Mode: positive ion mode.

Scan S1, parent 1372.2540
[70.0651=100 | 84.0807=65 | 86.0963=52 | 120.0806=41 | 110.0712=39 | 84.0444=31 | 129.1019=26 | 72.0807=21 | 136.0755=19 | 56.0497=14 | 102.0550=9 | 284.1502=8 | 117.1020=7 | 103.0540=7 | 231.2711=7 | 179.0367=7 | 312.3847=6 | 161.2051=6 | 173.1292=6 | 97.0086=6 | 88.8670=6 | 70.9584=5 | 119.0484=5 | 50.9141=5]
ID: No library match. Formula: undetermined. Fragments with one fitting formula: 136.0755 C8H10NO+, 129.1019 C6H13N2O+, 120.0806 C8H10N+, 117.1020 C5H13N2O+, 110.0712 C5H8N3+, 103.0540 C8H7+, 102.0550 C4H8NO2+, 86.0963 C5H12N+, 84.0807 C5H10N+, 84.0444 C4H6NO+, 72.0807 C4H10N+, 70.0651 C4H8N+, 56.0497 C3H6N+. Retention 5.0 min.

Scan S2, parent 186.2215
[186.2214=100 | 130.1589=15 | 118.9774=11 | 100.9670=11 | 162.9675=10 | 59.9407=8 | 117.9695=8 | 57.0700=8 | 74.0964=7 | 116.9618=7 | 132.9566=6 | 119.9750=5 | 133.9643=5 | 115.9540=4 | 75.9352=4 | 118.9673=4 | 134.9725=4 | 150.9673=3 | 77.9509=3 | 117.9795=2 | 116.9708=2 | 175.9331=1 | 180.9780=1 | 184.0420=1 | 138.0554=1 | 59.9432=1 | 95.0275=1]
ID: Ion formula C12H28N+; adduct and structure open. Retention 5.0 min.

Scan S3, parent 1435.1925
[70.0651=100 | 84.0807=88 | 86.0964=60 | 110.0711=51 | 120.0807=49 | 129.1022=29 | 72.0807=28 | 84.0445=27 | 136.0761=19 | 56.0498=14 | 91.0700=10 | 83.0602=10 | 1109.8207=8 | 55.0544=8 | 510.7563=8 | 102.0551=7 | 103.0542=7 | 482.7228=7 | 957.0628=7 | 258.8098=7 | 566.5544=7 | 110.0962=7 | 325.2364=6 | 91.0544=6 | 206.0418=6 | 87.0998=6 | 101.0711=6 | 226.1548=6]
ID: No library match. Formula: undetermined. Fragments with one fitting formula: 136.0761 C8H10NO+, 129.1022 C6H13N2O+, 120.0807 C8H10N+, 110.0962 C7H12N+, 110.0711 C5H8N3+, 103.0542 C8H7+, 102.0551 C4H8NO2+, 101.0711 C4H9N2O+, 91.0544 C7H7+, 86.0964 C5H12N+, 84.0807 C5H10N+, 84.0445 C4H6NO+, 83.0602 C4H7N2+, 72.0807 C4H10N+, 70.0651 C4H8N+, 56.0498 C3H6N+, 55.0544 C4H7+. Retention 5.0 min.

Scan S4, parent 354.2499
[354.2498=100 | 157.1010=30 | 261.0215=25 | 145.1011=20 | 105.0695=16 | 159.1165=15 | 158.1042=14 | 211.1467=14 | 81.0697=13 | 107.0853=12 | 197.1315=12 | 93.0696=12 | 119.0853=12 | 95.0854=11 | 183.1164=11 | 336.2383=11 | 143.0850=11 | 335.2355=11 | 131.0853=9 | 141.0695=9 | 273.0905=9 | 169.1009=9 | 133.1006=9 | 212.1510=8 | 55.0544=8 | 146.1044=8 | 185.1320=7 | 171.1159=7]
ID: Ion C24H33O2+, likely [M+H-2H2O]+ of C24H36O4; structure open. Likely class: Steroids and steroid derivatives. What was isolated is the M+1 isotope of that ion. (p = 0.87). Retention 5.1 min.

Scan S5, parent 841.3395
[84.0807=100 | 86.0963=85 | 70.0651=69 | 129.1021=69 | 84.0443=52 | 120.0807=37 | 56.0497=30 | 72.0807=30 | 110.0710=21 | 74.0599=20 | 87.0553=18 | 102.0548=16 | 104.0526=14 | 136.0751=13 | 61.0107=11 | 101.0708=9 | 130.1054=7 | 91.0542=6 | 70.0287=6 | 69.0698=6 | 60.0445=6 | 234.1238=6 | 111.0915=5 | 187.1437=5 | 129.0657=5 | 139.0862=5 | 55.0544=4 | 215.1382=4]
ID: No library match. Formula: undetermined. Fragments with one fitting formula: 129.1021 C6H13N2O+, 120.0807 C8H10N+, 111.0915 C6H11N2+, 110.0710 C5H8N3+, 102.0548 C4H8NO2+, 101.0708 C4H9N2O+, 91.0542 C7H7+, 87.0553 C3H7N2O+, 86.0963 C5H12N+, 84.0807 C5H10N+, 84.0443 C4H6NO+, 74.0599 C3H8NO+, 72.0807 C4H10N+, 70.0651 C4H8N+, 70.0287 C3H4NO+, 69.0698 C5H9+, 60.0445 C2H6NO+, 56.0497 C3H6N+. Retention 5.1 min.

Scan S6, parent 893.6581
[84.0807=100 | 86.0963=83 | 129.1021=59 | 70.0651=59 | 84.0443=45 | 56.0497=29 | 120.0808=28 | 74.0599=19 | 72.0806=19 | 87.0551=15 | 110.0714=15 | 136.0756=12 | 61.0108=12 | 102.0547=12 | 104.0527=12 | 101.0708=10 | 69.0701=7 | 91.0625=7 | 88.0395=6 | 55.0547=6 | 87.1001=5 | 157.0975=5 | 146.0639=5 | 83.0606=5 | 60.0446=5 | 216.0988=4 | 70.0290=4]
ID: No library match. Formula: undetermined. Fragments with one fitting formula: 157.0975 C7H13N2O2+, 136.0756 C8H10NO+, 129.1021 C6H13N2O+, 120.0808 C8H10N+, 110.0714 C5H8N3+, 102.0547 C4H8NO2+, 101.0708 C4H9N2O+, 88.0395 C3H6NO2+, 87.0551 C3H7N2O+, 86.0963 C5H12N+, 84.0807 C5H10N+, 84.0443 C4H6NO+, 74.0599 C3H8NO+, 72.0806 C4H10N+, 70.0651 C4H8N+, 69.0701 C5H9+, 56.0497 C3H6N+, 55.0547 C4H7+. Retention 5.1 min.

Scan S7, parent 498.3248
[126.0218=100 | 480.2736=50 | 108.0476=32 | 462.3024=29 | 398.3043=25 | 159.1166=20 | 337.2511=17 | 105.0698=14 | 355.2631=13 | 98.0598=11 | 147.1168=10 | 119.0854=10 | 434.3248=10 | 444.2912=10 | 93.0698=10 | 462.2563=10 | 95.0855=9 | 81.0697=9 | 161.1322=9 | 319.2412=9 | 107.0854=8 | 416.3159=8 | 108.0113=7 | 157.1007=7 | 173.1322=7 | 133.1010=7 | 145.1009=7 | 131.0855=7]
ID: Ion C27H48NO5S+, likely [M+H]+ of C27H47NO5S; structure open. Likely class: Steroids and steroid derivatives. (p = 0.87). Retention 5.1 min.
Structure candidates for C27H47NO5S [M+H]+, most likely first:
- CC(CCC(=O)NCCS(C)=O)C1CCC2C3C(O)C(O)C4CC(O)CCC4(C)C3CCC12C (in silico) (0.17)
- CC(CCC(=O)NCCS(C)=O)C1CCC2C3C(O)CC4CC(O)CCC4(C)C3CC(O)C12C (0.05)
- other (0.78)
Peak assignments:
- m/z 462.3024 C27H44NO3S+ loss of 2 H2O
- m/z 444.2912 C27H42NO2S+ loss of 3 H2O
- m/z 434.3248 C26H44NO4+ loss of CH4OS
- m/z 416.3159 C26H42NO3+ loss of CH6O2S
- m/z 398.3043 C26H40NO2+
- m/z 355.2631 C24H35O2+
- m/z 337.2511 C24H33O+
- m/z 319.2412 C24H31+
- m/z 173.1322 C13H17+
- m/z 161.1322 C12H17+
- m/z 159.1166 C12H15+
- m/z 157.1007 C12H13+
- m/z 147.1168 C11H15+
- m/z 145.1009 C11H13+
- m/z 133.1010 C10H13+
- m/z 131.0855 C10H11+
- m/z 126.0218 C2H8NO3S+
- m/z 119.0854 C9H11+
- m/z 108.0476 C3H10NOS+
- m/z 108.0113 C2H6NO2S+
- m/z 107.0854 C8H11+
- m/z 105.0698 C8H9+
- m/z 98.0598 C5H8NO+
- m/z 95.0855 C7H11+
- m/z 93.0698 C7H9+
- m/z 81.0697 C6H9+

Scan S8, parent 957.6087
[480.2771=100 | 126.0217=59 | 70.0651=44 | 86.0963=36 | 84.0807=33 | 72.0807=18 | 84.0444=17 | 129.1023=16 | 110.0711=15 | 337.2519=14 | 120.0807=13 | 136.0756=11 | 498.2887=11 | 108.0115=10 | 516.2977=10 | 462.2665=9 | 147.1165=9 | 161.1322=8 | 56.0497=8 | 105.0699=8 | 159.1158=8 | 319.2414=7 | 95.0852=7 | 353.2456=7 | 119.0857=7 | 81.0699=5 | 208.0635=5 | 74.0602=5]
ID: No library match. Formula: undetermined. Fragments with one fitting formula: 161.1322 C12H17+, 147.1165 C11H15+, 136.0756 C8H10NO+, 129.1023 C6H13N2O+, 120.0807 C8H10N+, 119.0857 C9H11+, 110.0711 C5H8N3+, 105.0699 C8H9+, 95.0852 C7H11+, 86.0963 C5H12N+, 84.0807 C5H10N+, 84.0444 C4H6NO+, 81.0699 C6H9+, 74.0602 C3H8NO+, 72.0807 C4H10N+, 70.0651 C4H8N+, 56.0497 C3H6N+. Retention 5.1 min.

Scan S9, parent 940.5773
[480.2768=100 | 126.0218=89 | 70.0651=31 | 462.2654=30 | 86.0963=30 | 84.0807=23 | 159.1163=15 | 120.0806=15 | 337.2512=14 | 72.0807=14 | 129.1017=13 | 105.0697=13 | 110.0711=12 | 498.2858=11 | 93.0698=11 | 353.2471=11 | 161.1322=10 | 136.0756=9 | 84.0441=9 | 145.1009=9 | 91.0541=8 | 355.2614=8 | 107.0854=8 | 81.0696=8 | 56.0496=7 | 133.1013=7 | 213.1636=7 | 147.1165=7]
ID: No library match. Formula: undetermined. Fragments with one fitting formula: 161.1322 C12H17+, 159.1163 C12H15+, 147.1165 C11H15+, 145.1009 C11H13+, 136.0756 C8H10NO+, 133.1013 C10H13+, 120.0806 C8H10N+, 110.0711 C5H8N3+, 107.0854 C8H11+, 105.0697 C8H9+, 93.0698 C7H9+, 91.0541 C7H7+, 86.0963 C5H12N+, 84.0807 C5H10N+, 84.0441 C4H6NO+, 81.0696 C6H9+, 72.0807 C4H10N+, 70.0651 C4H8N+, 56.0496 C3H6N+. Retention 5.2 min.

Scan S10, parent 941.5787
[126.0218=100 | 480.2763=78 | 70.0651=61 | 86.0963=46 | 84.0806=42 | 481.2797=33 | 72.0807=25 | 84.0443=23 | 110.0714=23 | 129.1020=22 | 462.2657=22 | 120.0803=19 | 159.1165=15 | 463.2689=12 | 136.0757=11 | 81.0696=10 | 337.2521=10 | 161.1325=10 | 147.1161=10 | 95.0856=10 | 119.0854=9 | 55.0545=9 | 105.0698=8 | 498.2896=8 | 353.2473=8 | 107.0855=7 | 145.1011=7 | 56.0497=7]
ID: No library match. Formula: undetermined. Fragments with one fitting formula: 161.1325 C12H17+, 159.1165 C12H15+, 147.1161 C11H15+, 145.1011 C11H13+, 136.0757 C8H10NO+, 129.1020 C6H13N2O+, 120.0803 C8H10N+, 119.0854 C9H11+, 110.0714 C5H8N3+, 107.0855 C8H11+, 105.0698 C8H9+, 95.0856 C7H11+, 86.0963 C5H12N+, 84.0806 C5H10N+, 84.0443 C4H6NO+, 81.0696 C6H9+, 72.0807 C4H10N+, 70.0651 C4H8N+, 56.0497 C3H6N+, 55.0545 C4H7+. Retention 5.2 min.

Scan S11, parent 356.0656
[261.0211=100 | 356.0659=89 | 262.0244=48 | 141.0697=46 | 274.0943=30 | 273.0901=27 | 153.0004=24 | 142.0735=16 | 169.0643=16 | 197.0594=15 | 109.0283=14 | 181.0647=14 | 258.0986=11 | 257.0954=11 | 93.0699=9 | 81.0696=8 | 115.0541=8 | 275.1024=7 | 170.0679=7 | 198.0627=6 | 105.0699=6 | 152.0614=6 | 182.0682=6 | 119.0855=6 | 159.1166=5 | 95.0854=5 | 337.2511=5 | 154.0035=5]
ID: Probably not a sample metabolite as such: calcium adduct ion, CaC10H21N2O7Cl+. (p = 0.51). Retention 5.2 min.

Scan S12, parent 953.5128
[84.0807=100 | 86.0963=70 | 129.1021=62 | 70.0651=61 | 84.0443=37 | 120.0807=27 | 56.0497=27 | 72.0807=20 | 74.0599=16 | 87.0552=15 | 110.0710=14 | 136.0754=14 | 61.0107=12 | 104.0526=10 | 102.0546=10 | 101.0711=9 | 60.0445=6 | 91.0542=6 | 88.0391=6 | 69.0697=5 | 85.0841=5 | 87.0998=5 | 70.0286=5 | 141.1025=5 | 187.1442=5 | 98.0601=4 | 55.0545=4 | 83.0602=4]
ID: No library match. Formula: undetermined. Fragments with one fitting formula: 136.0754 C8H10NO+, 129.1021 C6H13N2O+, 120.0807 C8H10N+, 110.0710 C5H8N3+, 102.0546 C4H8NO2+, 101.0711 C4H9N2O+, 91.0542 C7H7+, 88.0391 C3H6NO2+, 87.0552 C3H7N2O+, 86.0963 C5H12N+, 84.0807 C5H10N+, 84.0443 C4H6NO+, 74.0599 C3H8NO+, 72.0807 C4H10N+, 70.0651 C4H8N+, 69.0697 C5H9+, 60.0445 C2H6NO+, 56.0497 C3H6N+. Retention 5.2 min.

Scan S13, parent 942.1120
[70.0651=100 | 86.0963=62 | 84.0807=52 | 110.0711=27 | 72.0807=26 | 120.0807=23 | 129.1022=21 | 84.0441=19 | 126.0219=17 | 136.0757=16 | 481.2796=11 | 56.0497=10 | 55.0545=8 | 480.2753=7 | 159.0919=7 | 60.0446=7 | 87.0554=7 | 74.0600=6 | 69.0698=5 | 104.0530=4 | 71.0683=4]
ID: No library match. Formula: undetermined. Fragments with one fitting formula: 159.0919 C10H11N2+, 136.0757 C8H10NO+, 129.1022 C6H13N2O+, 120.0807 C8H10N+, 110.0711 C5H8N3+, 87.0554 C3H7N2O+, 86.0963 C5H12N+, 84.0807 C5H10N+, 84.0441 C4H6NO+, 74.0600 C3H8NO+, 72.0807 C4H10N+, 70.0651 C4H8N+, 60.0446 C2H6NO+, 56.0497 C3H6N+, 55.0545 C4H7+. Retention 5.2 min.

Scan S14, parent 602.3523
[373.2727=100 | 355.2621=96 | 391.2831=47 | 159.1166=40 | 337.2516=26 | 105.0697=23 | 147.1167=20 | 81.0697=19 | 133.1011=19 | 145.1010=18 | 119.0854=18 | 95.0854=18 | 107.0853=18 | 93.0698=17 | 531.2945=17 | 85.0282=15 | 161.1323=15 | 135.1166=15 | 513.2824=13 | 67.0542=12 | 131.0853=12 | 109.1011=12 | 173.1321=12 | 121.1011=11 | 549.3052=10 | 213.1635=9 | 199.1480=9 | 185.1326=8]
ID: Tentatively hyocholoyl-24-O-(beta-glucuronate), CC(CCC(=O)OC1OC(C(=O)O)C(O)C(O)C1O)C1CCC2C3C(O)C(O)C4CC(O)CCC4(C)C3CCC12C or a related isomer (C30H48O11, [M+NH4]+). Likely class: Steroids and steroid derivatives. (p = 0.51). Retention 5.2 min.
Structure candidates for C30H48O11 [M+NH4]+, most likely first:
- hyocholoyl-24-O-(beta-glucuronate), CC(CCC(=O)OC1OC(C(=O)O)C(O)C(O)C1O)C1CCC2C3C(O)C(O)C4CC(O)CCC4(C)C3CCC12C (0.09)
- CC(CCC(=O)O)C1CCC2C3C(OC4OC(C(=O)O)C(O)C(O)C4O)C(O)C4CC(O)CCC4(C)C3CCC12C (0.04)
- other (0.87)
Peak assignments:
- m/z 549.3052 C30H45O9+ loss of 2 H2O + NH3
- m/z 531.2945 C30H43O8+ loss of H9NO3
- m/z 513.2824 C30H41O7+ loss of H11NO4
- m/z 391.2831 C24H39O4+
- m/z 373.2727 C24H37O3+
- m/z 213.1635 C16H21+
- m/z 199.1480 C15H19+
- m/z 185.1326 C14H17+
- m/z 173.1321 C13H17+
- m/z 161.1323 C12H17+
- m/z 159.1166 C12H15+
- m/z 147.1167 C11H15+
- m/z 145.1010 C11H13+
- m/z 135.1166 C10H15+
- m/z 133.1011 C10H13+
- m/z 131.0853 C10H11+
- m/z 121.1011 C9H13+
- m/z 119.0854 C9H11+
- m/z 109.1011 C8H13+
- m/z 107.0853 C8H11+
- m/z 105.0697 C8H9+
- m/z 95.0854 C7H11+
- m/z 93.0698 C7H9+
- m/z 85.0282 C4H5O2+
- m/z 81.0697 C6H9+
- m/z 67.0542 C5H7+

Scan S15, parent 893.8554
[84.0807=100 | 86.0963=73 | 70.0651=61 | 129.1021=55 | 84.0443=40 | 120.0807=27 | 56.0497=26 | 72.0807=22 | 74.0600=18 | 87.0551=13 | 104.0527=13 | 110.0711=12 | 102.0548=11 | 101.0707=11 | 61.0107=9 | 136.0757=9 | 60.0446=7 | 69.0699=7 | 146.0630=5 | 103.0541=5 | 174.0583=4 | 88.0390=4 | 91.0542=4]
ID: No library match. Formula: undetermined. Fragments with one fitting formula: 136.0757 C8H10NO+, 129.1021 C6H13N2O+, 120.0807 C8H10N+, 110.0711 C5H8N3+, 102.0548 C4H8NO2+, 101.0707 C4H9N2O+, 87.0551 C3H7N2O+, 86.0963 C5H12N+, 84.0807 C5H10N+, 84.0443 C4H6NO+, 74.0600 C3H8NO+, 72.0807 C4H10N+, 70.0651 C4H8N+, 69.0699 C5H9+, 60.0446 C2H6NO+, 56.0497 C3H6N+. Retention 5.2 min.

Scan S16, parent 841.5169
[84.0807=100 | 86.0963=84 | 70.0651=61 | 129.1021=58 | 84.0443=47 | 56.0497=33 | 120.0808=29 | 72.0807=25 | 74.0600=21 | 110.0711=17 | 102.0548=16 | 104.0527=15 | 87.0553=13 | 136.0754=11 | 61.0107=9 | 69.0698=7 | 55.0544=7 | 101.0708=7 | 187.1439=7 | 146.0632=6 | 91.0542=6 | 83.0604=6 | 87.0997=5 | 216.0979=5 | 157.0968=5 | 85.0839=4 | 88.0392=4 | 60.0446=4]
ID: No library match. Formula: undetermined. Fragments with one fitting formula: 136.0754 C8H10NO+, 129.1021 C6H13N2O+, 120.0808 C8H10N+, 110.0711 C5H8N3+, 102.0548 C4H8NO2+, 101.0708 C4H9N2O+, 91.0542 C7H7+, 87.0553 C3H7N2O+, 86.0963 C5H12N+, 84.0807 C5H10N+, 84.0443 C4H6NO+, 83.0604 C4H7N2+, 74.0600 C3H8NO+, 72.0807 C4H10N+, 70.0651 C4H8N+, 69.0698 C5H9+, 56.0497 C3H6N+, 55.0544 C4H7+. Retention 5.2 min.

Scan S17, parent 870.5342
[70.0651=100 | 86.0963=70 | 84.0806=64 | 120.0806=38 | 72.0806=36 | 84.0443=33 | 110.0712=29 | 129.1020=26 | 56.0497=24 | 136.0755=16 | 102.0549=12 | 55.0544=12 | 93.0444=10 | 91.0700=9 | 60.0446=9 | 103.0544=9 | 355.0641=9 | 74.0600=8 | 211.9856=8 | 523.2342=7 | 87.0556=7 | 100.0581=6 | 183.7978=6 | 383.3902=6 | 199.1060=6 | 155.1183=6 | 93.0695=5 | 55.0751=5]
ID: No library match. Formula: undetermined. Fragments with one fitting formula: 155.1183 C8H15N2O+, 136.0755 C8H10NO+, 129.1020 C6H13N2O+, 120.0806 C8H10N+, 110.0712 C5H8N3+, 103.0544 C8H7+, 102.0549 C4H8NO2+, 93.0695 C7H9+, 93.0444 C5H5N2+, 87.0556 C3H7N2O+, 86.0963 C5H12N+, 84.0806 C5H10N+, 84.0443 C4H6NO+, 74.0600 C3H8NO+, 72.0806 C4H10N+, 70.0651 C4H8N+, 60.0446 C2H6NO+, 56.0497 C3H6N+, 55.0544 C4H7+. Retention 5.2 min.

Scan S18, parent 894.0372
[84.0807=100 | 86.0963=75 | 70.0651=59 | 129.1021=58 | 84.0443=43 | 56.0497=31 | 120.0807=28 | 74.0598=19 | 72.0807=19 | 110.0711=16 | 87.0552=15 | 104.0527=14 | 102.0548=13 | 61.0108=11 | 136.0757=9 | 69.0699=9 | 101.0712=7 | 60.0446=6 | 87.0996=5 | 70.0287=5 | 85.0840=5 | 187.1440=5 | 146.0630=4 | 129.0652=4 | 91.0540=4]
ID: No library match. Formula: undetermined. Fragments with one fitting formula: 136.0757 C8H10NO+, 129.1021 C6H13N2O+, 120.0807 C8H10N+, 110.0711 C5H8N3+, 102.0548 C4H8NO2+, 101.0712 C4H9N2O+, 87.0552 C3H7N2O+, 86.0963 C5H12N+, 84.0807 C5H10N+, 84.0443 C4H6NO+, 74.0598 C3H8NO+, 72.0807 C4H10N+, 70.0651 C4H8N+, 69.0699 C5H9+, 60.0446 C2H6NO+, 56.0497 C3H6N+. Retention 5.2 min.

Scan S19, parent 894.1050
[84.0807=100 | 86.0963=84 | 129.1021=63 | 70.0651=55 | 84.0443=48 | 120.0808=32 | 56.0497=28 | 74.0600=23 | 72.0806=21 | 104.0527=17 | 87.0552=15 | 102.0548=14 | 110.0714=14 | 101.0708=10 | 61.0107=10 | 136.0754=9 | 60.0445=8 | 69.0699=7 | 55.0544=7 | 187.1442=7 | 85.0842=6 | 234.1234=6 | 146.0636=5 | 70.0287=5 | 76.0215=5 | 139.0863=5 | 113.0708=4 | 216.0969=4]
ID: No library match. Formula: undetermined. Fragments with one fitting formula: 136.0754 C8H10NO+, 129.1021 C6H13N2O+, 120.0808 C8H10N+, 110.0714 C5H8N3+, 102.0548 C4H8NO2+, 101.0708 C4H9N2O+, 87.0552 C3H7N2O+, 86.0963 C5H12N+, 84.0807 C5H10N+, 84.0443 C4H6NO+, 74.0600 C3H8NO+, 72.0806 C4H10N+, 70.0651 C4H8N+, 69.0699 C5H9+, 60.0445 C2H6NO+, 56.0497 C3H6N+, 55.0544 C4H7+. Retention 5.3 min.

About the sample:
Organism: Mus musculus
Acquired on: Q Exactive
Sample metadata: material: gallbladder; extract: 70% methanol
Title: BAAT knockout mouse metabolome
